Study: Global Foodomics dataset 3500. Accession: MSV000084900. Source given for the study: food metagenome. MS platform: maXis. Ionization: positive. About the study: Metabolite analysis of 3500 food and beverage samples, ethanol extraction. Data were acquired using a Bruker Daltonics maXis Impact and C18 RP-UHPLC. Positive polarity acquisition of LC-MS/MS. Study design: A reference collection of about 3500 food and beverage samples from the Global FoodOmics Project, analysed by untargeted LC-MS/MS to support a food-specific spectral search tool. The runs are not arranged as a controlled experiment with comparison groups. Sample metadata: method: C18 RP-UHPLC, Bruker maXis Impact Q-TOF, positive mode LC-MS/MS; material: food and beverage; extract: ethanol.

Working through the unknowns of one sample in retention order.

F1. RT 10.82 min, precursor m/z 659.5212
355.2848 | 9%
356.2865 | 5%
383.3170 | 5% (C23H43O4+)
409.3371 | 9%
549.4904 | 13% (C35H65O4+)
550.4809 | 8%
659.5225 | 100% (C39H72NaO6+ precursor)
Result: C39H72NaO6+; most likely C39H72O6 as [M+Na]+. No structure assigned. Likely class: Glycerolipids. This scan alone may not settle the call. Confidence 0.87.

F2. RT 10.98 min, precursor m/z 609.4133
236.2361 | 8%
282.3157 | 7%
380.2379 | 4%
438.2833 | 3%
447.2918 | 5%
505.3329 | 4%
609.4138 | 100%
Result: Best ion formula, uncertain: C36H58NaO6+. This ion alone may not settle the call.

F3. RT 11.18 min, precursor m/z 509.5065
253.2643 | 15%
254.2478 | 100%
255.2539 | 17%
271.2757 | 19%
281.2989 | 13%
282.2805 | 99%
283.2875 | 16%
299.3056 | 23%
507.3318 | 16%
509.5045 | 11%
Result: Ion formula C32H65N2O2+; adduct and structure open.

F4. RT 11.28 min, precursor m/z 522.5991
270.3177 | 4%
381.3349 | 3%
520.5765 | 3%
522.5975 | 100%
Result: Best ion formula, uncertain: C36H76N+.

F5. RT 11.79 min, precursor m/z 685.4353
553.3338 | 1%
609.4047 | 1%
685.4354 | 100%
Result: Best ion formula, uncertain: C42H63NaO4P+. This ion alone may not settle the call.

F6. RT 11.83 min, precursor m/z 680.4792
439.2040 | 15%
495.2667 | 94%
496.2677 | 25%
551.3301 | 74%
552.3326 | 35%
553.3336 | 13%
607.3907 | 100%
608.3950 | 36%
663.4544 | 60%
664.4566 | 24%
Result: Best ion formula, uncertain: C42H67NO4P+.

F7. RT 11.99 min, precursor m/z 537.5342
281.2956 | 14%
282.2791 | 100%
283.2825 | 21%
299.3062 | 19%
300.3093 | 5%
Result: Ion formula C34H69N2O2+; adduct and structure open.

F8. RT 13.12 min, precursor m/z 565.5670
281.2969 | 15% (C18H37N2+)
282.2798 | 100% (C18H36NO+)
283.2829 | 21%
299.3044 | 25%
309.3263 | 15%
310.3113 | 77% (C20H40NO+)
311.3158 | 29%
327.3398 | 22% (C20H43N2O+)
365.1057 | 30%
565.5660 | 10% (C36H73N2O2+ precursor)
Result: [M+H]+ of C36H72N2O2; probably N-[2-(hexadecanoylamino)ethyl]octadecanamide, CCCCCCCCCCCCCCCCCC(=O)NCCNC(=O)CCCCCCCCCCCCCCC or a near isomer. Likely class: Fatty Acyls. This scan alone may not settle the call. Confidence 0.71.
Ranked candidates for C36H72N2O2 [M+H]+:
N-[2-(hexadecanoylamino)ethyl]octadecanamide, CCCCCCCCCCCCCCCCCC(=O)NCCNC(=O)CCCCCCCCCCCCCCC (0.71)
other (0.29)

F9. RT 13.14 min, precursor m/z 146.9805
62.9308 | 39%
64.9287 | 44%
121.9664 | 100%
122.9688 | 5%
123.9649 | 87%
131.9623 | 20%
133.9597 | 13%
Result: Likely inorganic or metal-containing ion. Confidence 0.80.

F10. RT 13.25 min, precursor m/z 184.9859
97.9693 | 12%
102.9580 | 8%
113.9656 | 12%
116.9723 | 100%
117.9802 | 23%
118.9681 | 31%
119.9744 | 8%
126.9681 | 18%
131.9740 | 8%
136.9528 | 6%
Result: Likely inorganic or metal-containing ion. Confidence 0.80.
